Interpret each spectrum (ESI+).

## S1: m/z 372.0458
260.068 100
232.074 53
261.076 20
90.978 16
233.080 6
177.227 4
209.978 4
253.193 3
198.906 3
Formula candidates: C12H16NNaO9P+ 0.87. If right, neutral C12H16NO9P, [M+Na]+. Assuming C12H16NNaO9P+: fragments: 260.068 C10H15NO5P+, 232.074 C9H15NO4P+. tR 0.6 min.

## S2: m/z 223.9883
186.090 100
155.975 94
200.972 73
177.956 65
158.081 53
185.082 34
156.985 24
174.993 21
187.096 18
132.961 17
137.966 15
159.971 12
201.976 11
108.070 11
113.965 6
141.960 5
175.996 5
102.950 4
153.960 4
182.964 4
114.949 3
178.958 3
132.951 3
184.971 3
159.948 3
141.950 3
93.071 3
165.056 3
Likely inorganic or metal-containing ion. Confidence 0.80. tR 0.9 min.

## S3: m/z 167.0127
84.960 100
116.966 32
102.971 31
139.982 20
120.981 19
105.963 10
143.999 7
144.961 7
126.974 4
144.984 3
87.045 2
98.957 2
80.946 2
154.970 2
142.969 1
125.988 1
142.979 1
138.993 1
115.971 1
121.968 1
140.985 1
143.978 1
Likely inorganic or metal-containing ion. Confidence 0.80. tR 1.4 min.

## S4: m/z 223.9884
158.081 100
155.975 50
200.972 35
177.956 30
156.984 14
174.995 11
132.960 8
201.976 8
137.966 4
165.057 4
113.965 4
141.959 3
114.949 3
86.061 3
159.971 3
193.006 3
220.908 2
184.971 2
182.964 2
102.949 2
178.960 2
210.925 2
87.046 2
Likely inorganic or metal-containing ion. Confidence 0.80. tR 1.6 min.

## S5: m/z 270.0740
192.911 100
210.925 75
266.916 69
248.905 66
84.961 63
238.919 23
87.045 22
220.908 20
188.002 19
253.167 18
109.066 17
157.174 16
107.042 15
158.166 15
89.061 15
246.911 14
Ion formula probably C10H17KNO5+. This ion alone may not settle the call. Much of the strong signal is not assigned to this ion. tR 1.9 min.

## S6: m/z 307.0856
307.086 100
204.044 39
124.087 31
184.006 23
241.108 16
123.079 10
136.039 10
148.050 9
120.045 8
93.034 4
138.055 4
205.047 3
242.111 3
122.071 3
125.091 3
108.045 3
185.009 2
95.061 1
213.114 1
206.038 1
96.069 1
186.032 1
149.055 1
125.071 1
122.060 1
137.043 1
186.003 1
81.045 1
Likely Cc1cc(C)nc(NS(=O)(=O)c2ccc(NC=O)cc2)n1 (C13H14N4O3S, [M+H]+). Class: Benzene and substituted derivatives. Confidence 0.73. tR 2.0 min.
Peaks: 93.034: C6H5O+; 108.045: C6H6NO+; 120.045: C7H6NO+ from *c1ccc(NC=O)cc1; 122.071: C6H8N3+ from *Nc1nc(C)cc(C)n1; 123.079: C6H9N3+•; 124.087: C6H10N3+ from *Nc1nc(C)cc(C)n1; 136.039: C7H6NO2+; 138.055: C7H8NO2+; 148.050: C7H6N3O+; 184.006: C7H6NO3S+ from *S(=O)(=O)c1ccc(NC=O)cc1; 241.108: C13H13N4O+ loss of H2O2S; 307.086: C13H15N4O3S+ (precursor)
Ranked candidates for C13H14N4O3S [M+H]+: Cc1cc(C)nc(NS(=O)(=O)c2ccc(NC=O)cc2)n1: 0.73; not listed: 0.27

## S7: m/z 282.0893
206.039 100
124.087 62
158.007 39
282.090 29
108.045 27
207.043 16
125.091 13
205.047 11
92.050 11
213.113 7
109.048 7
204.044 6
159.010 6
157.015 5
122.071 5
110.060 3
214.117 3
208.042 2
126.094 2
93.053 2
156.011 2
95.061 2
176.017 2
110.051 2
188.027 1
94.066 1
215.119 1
Low-mass fragments fit 124.087 C6H10N3+, 108.045 C6H6NO+, 92.050 C6H6N+. tR 2.0 min.

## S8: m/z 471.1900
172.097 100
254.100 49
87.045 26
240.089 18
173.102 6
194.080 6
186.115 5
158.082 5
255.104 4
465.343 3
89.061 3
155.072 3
Low-mass fragments fit 158.082 C7H12NO3+, 87.045 C4H7O2+. tR 2.1 min.

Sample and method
Instrument: Q-Exactive
Study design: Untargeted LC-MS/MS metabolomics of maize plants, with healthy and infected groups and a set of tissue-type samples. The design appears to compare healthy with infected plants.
Method: Q-Exactive LC-MS/MS
Run type: pooled QC
Study: 3D-Maize I
Accession: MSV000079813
